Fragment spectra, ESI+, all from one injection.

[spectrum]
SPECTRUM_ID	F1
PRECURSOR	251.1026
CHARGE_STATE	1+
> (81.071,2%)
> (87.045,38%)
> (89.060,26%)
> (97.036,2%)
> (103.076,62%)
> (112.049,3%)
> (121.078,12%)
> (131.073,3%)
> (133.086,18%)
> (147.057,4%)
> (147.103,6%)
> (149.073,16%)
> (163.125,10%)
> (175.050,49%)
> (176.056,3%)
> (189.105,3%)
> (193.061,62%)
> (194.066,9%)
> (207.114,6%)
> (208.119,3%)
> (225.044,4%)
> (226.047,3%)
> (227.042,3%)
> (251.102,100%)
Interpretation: Ranked ion formulas (unconfirmed): C12H15N2O4+, score 0.72. If right, neutral C12H14N2O4, [M+H]+. Under C12H15N2O4+: main product ions: 207.114 C11H15N2O2+, 193.061 C9H9N2O3+, 189.105 C11H13N2O+, 175.050 C9H7N2O2+, 163.125 C10H15N2+, 149.073 C8H9N2O+, 147.057 C8H7N2O+, 121.078 C7H9N2+, 103.076 C5H11O2+, 89.060 C4H9O2+, 87.045 C4H7O2+. Elutes at 0.1 min.

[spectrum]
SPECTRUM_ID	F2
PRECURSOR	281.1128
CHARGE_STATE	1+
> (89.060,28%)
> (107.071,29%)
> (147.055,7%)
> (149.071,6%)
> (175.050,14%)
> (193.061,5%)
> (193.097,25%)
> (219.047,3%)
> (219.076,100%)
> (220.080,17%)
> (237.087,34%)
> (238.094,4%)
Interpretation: Ranked ion formulas (unconfirmed): C13H17N2O5+, score 0.57. If right, neutral C13H16N2O5, [M+H]+. Under C13H17N2O5+: main product ions: 237.087 C11H13N2O4+, 219.076 C11H11N2O3+, 193.097 C10H13N2O2+, 193.061 C9H9N2O3+, 175.050 C9H7N2O2+, 149.071 C8H9N2O+, 147.055 C8H7N2O+, 107.071 C4H11O3+, 89.060 C4H9O2+. Elutes at 0.1 min.

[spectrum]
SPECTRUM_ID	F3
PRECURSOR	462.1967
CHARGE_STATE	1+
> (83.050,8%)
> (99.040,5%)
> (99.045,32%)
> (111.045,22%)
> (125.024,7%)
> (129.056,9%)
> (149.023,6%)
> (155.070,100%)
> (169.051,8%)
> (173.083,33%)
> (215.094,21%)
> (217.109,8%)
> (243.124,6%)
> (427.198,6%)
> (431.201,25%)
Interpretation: Ion formula probably C20H32NO11+. Confidence 0.51. Elutes at 0.1 min.
Peak formulas, by exact mass: m/z 83.050 C5H7O+ | m/z 99.045 C5H7O2+ | m/z 111.045 C6H7O2+ | m/z 125.024 C6H5O3+ | m/z 129.056 C6H9O3+ | m/z 149.023 C8H5O3+ | m/z 169.051 C8H9O4+ | m/z 217.109 C10H17O5+ | m/z 243.124 C12H19O5+

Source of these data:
Organism: Homo sapiens
MS platform: Q Exactive
Preparation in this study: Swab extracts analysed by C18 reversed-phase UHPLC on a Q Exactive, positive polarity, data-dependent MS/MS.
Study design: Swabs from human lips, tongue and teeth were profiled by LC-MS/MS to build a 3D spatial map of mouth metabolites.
Material: mouth swab
Method: C18 RP-UHPLC, Q Exactive, positive mode
Project: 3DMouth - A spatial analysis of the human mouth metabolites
